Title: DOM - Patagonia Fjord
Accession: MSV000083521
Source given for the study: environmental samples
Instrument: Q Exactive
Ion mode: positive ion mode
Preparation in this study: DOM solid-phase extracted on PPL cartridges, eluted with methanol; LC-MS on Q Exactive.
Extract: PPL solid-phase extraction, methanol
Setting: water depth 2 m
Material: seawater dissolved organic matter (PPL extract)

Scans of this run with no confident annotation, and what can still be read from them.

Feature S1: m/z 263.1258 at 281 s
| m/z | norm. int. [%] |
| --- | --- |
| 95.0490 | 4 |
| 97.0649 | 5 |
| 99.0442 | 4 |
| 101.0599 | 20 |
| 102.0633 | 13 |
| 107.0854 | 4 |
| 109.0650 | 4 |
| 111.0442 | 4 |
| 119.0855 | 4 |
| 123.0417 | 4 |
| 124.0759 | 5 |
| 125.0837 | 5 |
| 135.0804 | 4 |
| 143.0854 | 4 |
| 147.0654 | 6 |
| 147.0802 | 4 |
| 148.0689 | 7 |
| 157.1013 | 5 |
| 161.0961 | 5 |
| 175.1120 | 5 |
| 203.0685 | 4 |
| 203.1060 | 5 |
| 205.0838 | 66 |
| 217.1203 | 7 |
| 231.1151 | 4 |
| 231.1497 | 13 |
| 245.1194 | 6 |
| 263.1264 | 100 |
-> C13H20NaO4+; most likely C13H20O4 as [M+Na]+. No structure assigned. Confidence 0.89.
Assigned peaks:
263.1264 C13H20NaO4+ precursor
217.1203 C12H18NaO2+ (loss of CH2O2)
205.0838 C10H14NaO3+ (loss of C3H6O)
203.1060 C13H15O2+ (loss of H5NaO2)
203.0685 C10H12NaO3+ (loss of C3H8O)
175.1120 C12H15O+ (loss of CH5NaO3)
161.0961 C11H13O+
157.1013 C12H13+
147.0802 C10H11O+
147.0654 C6H11O4+
143.0854 C11H11+
135.0804 C9H11O+
123.0417 C5H8NaO2+
119.0855 C9H11+
111.0442 C6H7O2+
109.0650 C7H9O+
107.0854 C8H11+
101.0599 C5H9O2+
99.0442 C5H7O2+
97.0649 C6H9O+
95.0490 C6H7O+

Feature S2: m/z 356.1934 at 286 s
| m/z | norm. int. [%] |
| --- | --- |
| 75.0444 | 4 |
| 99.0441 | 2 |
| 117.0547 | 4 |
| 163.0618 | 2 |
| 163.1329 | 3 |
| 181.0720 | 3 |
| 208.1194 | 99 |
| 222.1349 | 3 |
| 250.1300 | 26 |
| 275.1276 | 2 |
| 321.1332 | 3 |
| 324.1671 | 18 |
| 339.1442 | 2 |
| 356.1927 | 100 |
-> Neutral losses: CH4O to 324.1671.

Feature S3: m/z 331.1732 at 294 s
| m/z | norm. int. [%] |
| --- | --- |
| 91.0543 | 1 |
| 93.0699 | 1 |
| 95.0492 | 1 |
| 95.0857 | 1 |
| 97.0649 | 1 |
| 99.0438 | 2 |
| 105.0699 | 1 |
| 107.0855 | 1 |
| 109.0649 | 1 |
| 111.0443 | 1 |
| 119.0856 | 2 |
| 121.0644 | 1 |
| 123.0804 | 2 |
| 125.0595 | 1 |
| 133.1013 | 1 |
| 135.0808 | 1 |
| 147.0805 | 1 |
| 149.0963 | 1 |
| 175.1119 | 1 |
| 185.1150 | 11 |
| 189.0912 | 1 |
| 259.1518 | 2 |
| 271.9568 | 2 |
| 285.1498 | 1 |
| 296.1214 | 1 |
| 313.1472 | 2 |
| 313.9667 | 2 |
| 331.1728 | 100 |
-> Neutral losses: C6H10O4 to 185.1150. By mass alone: 149.0963 C10H13O+, 135.0808 C9H11O+, 133.1013 C10H13+, 125.0595 C7H9O2+, 121.0644 C8H9O+, 119.0856 C9H11+, 111.0443 C6H7O2+, 109.0649 C7H9O+, 107.0855 C8H11+, 105.0699 C8H9+, 99.0438 C5H7O2+, 97.0649 C6H9O+, 95.0857 C7H11+, 95.0492 C6H7O+, 93.0699 C7H9+, 91.0543 C7H7+. Ranked ion formulas (unconfirmed): C14H28NaO7+ (80% of fragment height).
